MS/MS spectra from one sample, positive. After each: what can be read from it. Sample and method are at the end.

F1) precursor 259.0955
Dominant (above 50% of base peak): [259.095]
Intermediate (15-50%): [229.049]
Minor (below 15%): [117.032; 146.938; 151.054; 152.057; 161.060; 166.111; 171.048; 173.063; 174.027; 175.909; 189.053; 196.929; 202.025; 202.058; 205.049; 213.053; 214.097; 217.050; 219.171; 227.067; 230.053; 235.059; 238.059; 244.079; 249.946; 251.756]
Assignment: Ion formula probably C15H15O4+. It comes off at 105 s.

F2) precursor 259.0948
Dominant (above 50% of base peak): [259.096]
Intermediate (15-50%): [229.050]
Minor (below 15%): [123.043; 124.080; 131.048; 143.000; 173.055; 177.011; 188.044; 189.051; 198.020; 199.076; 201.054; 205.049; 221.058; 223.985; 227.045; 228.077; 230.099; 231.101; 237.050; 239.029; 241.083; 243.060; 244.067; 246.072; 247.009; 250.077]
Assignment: Likely formula C15H14O4 ([M+H]+, ion C15H15O4+). It comes off at 106 s.

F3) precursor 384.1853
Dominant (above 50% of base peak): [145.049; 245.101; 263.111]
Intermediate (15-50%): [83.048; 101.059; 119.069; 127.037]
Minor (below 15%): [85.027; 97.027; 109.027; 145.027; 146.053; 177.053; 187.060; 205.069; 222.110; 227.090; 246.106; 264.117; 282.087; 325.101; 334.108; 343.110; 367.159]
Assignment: Likely formula C15H26O10 ([M+NH4]+, ion C15H30NO10+). Class: Saccharolipids. Confidence 0.97. It comes off at 107 s.
Peak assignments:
- 367.159: C15H27O10+
- 263.111: C11H19O7+
- 222.110: C12H16NO3+
- 205.069: C8H13O6+
- 187.060: C8H11O5+
- 177.053: C10H9O3+
- 145.049: C6H9O4+
- 145.027: C9H5O2+
- 127.037: C6H7O3+
- 119.069: C5H11O3+
- 109.027: C6H5O2+
- 101.059: C5H9O2+
- 97.027: C5H5O2+
- 85.027: C4H5O2+
- 83.048: C5H7O+

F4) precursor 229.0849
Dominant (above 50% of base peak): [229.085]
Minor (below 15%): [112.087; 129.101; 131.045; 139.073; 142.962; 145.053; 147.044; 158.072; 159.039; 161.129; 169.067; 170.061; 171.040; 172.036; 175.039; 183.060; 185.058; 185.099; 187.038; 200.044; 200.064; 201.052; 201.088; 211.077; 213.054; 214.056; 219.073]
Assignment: Losses from the precursor: CO to 201.088, C2H4 to 201.052, C3H6 to 187.038. No confident formula. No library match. It comes off at 110 s.

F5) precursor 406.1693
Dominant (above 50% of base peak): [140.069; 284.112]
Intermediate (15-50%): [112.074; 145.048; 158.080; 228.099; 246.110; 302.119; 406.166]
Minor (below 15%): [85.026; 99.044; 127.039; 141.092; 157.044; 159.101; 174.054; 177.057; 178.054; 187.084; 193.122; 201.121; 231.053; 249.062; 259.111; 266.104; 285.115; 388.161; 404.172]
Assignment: Losses from the precursor: H2O to 388.161. Small ions: 141.092 C8H13O2+. No confident formula. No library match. It comes off at 111 s.

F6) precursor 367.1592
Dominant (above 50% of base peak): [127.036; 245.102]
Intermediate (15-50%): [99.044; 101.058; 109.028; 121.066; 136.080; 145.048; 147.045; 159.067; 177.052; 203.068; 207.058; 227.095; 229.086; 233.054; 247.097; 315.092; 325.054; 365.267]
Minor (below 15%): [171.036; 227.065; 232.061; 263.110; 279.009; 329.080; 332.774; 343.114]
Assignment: Ion formula probably C15H27O10+. This scan alone may not settle the call. Much of the strong signal is not assigned to this ion. It comes off at 111 s.

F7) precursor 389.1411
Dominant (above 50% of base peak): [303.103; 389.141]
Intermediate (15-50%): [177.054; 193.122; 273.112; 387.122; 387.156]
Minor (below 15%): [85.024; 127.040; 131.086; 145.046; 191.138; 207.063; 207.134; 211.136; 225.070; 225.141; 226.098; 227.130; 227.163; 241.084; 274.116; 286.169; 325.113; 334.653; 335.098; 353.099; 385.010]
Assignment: Likely formula C15H26O10 ([M+Na]+, ion C15H26NaO10+). This scan alone may not settle the call. Confidence 0.76. It comes off at 111 s.
Peak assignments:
- 389.141: C15H26NaO10+ (precursor)
- 325.113: C12H21O10+
- 225.070: C9H14NaO5+
- 207.134: C11H20NaO2+
- 193.122: C12H17O2+
- 191.138: C11H20NaO+
- 177.054: C10H9O3+
- 145.046: C4H10NaO4+
- 127.040: C6H7O3+
- 85.024: C2H6NaO2+

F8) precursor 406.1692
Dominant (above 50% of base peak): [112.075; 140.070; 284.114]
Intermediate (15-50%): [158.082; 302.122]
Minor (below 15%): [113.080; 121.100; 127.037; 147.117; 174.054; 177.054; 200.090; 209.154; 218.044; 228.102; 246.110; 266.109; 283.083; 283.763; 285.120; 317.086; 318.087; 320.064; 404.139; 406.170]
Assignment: Ion formula probably C15H29NNaO10+. Another ion of the same compound would help confirm this. Confidence 0.71. It comes off at 112 s.
Peak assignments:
- 406.170: C15H29NNaO10+ (precursor)
- 284.114: C13H18NO6+
- 218.044: C11H8NO4+
- 209.154: C13H21O2+
- 200.090: C9H14NO4+
- 177.054: C10H9O3+
- 174.054: C10H8NO2+
- 147.117: C11H15+
- 140.070: C7H10NO2+
- 121.100: C9H13+
- 112.075: C6H10NO+

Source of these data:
Species: Citrus sinensis
Instrument: maXis 4G
Preparation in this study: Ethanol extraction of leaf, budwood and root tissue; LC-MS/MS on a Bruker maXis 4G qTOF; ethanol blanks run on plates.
Genotype: rootstock Swingle
Strain: Valencia scion
Material: Roots
Disease rating: 5
Setting: orchard grove
Extract: ethanol
Dataset: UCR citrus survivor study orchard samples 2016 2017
